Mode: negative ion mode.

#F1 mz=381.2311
79.955:1 96.960:13[HO4S-] 122.977:1 265.148:1 293.176:1 379.062:1 381.229:100[precursor]
Assignment: Tentatively 2-(2-tetradecoxyethoxy)ethyl hydrogen sulfate, CCCCCCCCCCCCCCOCCOCCOS(=O)(=O)O or a related isomer (C18H38O6S, [M-H]-). Class: Organic sulfuric acids and derivatives. RT = 0.4 min.
Chance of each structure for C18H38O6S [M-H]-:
2-(2-tetradecoxyethoxy)ethyl hydrogen sulfate, CCCCCCCCCCCCCCOCCOCCOS(=O)(=O)O (0.59)
other (0.41)

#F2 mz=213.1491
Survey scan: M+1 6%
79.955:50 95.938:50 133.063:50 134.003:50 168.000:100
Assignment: Tentative composition C12H21O3-. Another ion of the same compound would help confirm this. Much of the strong signal is not assigned to this ion. RT = 0.4 min

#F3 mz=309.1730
79.956:4 96.960:76[HO4S-] 122.974:2 265.146:14[C12H25O4S- (C2H4O lost)] 309.174:100[precursor]
Assignment: Likely C12-ae1s (tentative), CCCCCCCCCCCCOCCOS(=O)(=O)O or a close isomer (C14H30O5S, [M-H]-). Class: Organic sulfuric acids and derivatives. RT = 0.4 min.
Chance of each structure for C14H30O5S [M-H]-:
C12-ae1s (tentative), CCCCCCCCCCCCOCCOS(=O)(=O)O (0.80)
other (0.20)

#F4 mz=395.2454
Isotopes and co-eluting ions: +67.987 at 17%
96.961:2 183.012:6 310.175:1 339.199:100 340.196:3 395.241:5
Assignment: Candidate ion formulas, none certain: C19H39O6S- 0.25. RT = 0.4 min

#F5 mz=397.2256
79.958:1 96.960:8[HO4S-] 122.974:1 187.039:1 339.194:3 395.244:1 397.224:100[precursor]
Assignment: Tentative composition C18H37O7S-. This spectrum alone may not be enough to confirm it. RT = 0.4 min.
Chance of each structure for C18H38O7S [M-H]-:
2-[2-(2-dodecoxyethoxy)ethoxy]ethyl hydrogen sulfate, CCCCCCCCCCCCOCCOCCOCCOS(=O)(=O)O (0.37)
other (0.63)

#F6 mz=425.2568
59.015:1 61.986:1 79.956:1 96.960:7[HO4S-] 122.972:1 183.016:1 187.039:1 325.181:2 339.191:1 340.206:12 341.189:1 361.144:1 397.224:54[C18H37O7S- (C2H4 lost)] 398.213:1 425.256:100[precursor]
Assignment: C20H41O7S-; most likely C20H42O7S as [M-H]-. No structure assigned. Class: Organic sulfuric acids and derivatives. A better scan would help confirm this. RT = 0.4 min.
Chance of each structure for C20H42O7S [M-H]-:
2-[2-(2-tetradecoxyethoxy)ethoxy]ethyl hydrogen sulfate, CCCCCCCCCCCCCCOCCOCCOCCOS(=O)(=O)O (0.28)
other (0.72)

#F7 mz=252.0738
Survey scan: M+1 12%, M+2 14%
79.958:100 134.009:5[C4H8NS2-] 134.022:2 188.115:3 213.960:2 252.077:2
Assignment: C9H18NO3S2-; most likely C9H19NO3S2 as [M-H]-. No structure assigned. A better scan would help confirm this. RT = 0.4 min

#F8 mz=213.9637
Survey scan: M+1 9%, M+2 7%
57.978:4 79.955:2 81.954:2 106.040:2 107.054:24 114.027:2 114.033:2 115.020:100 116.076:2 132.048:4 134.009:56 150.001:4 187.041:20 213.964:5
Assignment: Composition C7H4NO3S2-; not identified further. A better scan would help confirm this. Much of the strong signal is not assigned to this ion. RT = 0.4 min

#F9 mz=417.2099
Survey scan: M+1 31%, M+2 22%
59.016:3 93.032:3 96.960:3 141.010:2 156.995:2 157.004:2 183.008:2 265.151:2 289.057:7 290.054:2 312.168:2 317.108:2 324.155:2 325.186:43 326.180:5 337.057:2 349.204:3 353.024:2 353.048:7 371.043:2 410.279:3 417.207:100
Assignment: Composition C18H38ClO6S-; not identified further. Another ion of the same compound would help confirm this. RT = 0.4 min

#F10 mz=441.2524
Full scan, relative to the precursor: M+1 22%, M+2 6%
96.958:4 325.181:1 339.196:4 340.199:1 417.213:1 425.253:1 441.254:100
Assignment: Composition C20H41O8S-; not identified further. Another ion of the same compound would help confirm this. RT = 0.4 min

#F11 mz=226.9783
68.996:100[CF3-] 112.986:17[C2F3O2-]
Assignment: Composition C4HF6O4-; not identified further. RT = 0.5 min.
Chance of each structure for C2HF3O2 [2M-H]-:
Trifluoroacetic acid, O=C(O)C(F)(F)F (0.30)
other (0.70)

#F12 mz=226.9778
68.996:100[CF3-] 112.987:14
Assignment: Composition C4HF6O4-; not identified further. RT = 0.5 min.
Chance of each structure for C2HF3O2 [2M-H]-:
Trifluoroacetic acid, O=C(O)C(F)(F)F (0.30)
other (0.70)

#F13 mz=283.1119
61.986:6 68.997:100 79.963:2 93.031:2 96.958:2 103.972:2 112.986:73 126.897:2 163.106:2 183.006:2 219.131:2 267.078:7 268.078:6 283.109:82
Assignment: Tentative composition C16H15N2O3-. A better scan would help confirm this. Much of the strong signal is not assigned to this ion. RT = 0.5 min

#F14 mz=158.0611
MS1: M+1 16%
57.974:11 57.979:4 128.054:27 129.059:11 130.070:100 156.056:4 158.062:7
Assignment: C10H8NO-; most likely C10H9NO as [M-H]-. No structure assigned. RT = 0.5 min

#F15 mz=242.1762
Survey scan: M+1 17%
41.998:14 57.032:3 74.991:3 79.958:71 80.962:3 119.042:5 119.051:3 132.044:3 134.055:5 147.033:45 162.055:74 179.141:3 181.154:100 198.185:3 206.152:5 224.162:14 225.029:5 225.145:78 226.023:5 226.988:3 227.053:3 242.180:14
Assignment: Composition C13H24NO3-; not identified further. A better scan would help confirm this. Much of the strong signal is not assigned to this ion. RT = 0.5 min

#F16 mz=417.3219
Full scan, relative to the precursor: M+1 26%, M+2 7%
59.014:100[C2H3O2-] 132.995:4
Assignment: Composition C23H45O6-; not identified further. A better scan would help confirm this. RT = 0.5 min

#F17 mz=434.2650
59.014:8[C2H3O2-] 132.996:3 374.244:100[C21H32N3O3- (C2H4O2 lost)] 375.247:5
Assignment: C23H36N3O5-; most likely C21H33N3O3 as [M+CH3COO]-. No structure assigned. Class: Benzene and substituted derivatives. RT = 0.5 min.
Chance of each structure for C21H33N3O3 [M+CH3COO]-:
CC(C)(C)C(=O)Nc1cc(NC(=O)C(C)(C)C)cc(NC(=O)C(C)(C)C)c1 (0.49)
N-[3,5-bis(3-methylbutanoylamino)phenyl]-3-methylbutanamide, CC(C)CC(=O)Nc1cc(NC(=O)CC(C)C)cc(NC(=O)CC(C)C)c1 (0.04)
other (0.47)

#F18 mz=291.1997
79.956:100 80.970:6 84.950:1 96.962:3 149.011:1 196.905:1 196.917:1 206.990:1 211.041:1 223.025:1 223.038:3 247.127:1 247.173:4[C13H27O2S- (C2H4O lost)] 263.164:1 275.997:1 291.197:77[precursor]
Assignment: Tentative composition C15H31O3S-. Another ion of the same compound would help confirm this. RT = 0.5 min

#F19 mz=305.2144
59.014:3[C2H3O2-] 79.957:76 80.963:8 96.959:3 141.013:2 153.017:2 225.088:2 247.162:2 261.087:2 291.204:22 305.213:100[precursor]
Assignment: Tentatively 1-Hexadecanesulfonic acid, CCCCCCCCCCCCCCCCS(=O)(=O)O or a related isomer (C16H34O3S, [M-H]-). RT = 0.5 min.
Chance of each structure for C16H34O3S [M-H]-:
1-Hexadecanesulfonic acid, CCCCCCCCCCCCCCCCS(=O)(=O)O (0.59)
hexadecane-5-sulfonic acid, CCCCCCCCCCCC(CCCC)S(=O)(=O)O (0.05)
hexadecane-2-sulfonic acid, CCCCCCCCCCCCCCC(C)S(=O)(=O)O (0.04)
hexadecane-6-sulfonic acid, CCCCCCCCCCC(CCCCC)S(=O)(=O)O (0.03)
other (0.29)

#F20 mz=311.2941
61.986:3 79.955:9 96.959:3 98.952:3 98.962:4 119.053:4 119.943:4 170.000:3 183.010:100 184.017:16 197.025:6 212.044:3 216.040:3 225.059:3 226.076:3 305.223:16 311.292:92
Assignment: Tentative composition C20H39O2-. The spectrum may be mixed. RT = 0.5 min

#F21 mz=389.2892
59.014:100[C2H3O2-] 311.173:3 311.297:2
Assignment: Tentative composition C21H41O6-. A better scan would help confirm this. RT = 0.5 min

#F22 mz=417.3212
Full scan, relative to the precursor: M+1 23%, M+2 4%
59.014:100[C2H3O2-] 132.996:3
Assignment: Composition C23H45O6-; not identified further. A better scan would help confirm this. RT = 0.5 min

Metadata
Sample origin: Homo sapiens
MS platform: ABI Sciex 6600 TripleTOF
Preparation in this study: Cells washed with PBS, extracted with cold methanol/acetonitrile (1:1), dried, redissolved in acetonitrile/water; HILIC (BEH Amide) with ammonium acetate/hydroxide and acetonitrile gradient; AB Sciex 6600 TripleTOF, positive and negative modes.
Genotype: circLARP2 knockout
Material: Cultured cells
Strain: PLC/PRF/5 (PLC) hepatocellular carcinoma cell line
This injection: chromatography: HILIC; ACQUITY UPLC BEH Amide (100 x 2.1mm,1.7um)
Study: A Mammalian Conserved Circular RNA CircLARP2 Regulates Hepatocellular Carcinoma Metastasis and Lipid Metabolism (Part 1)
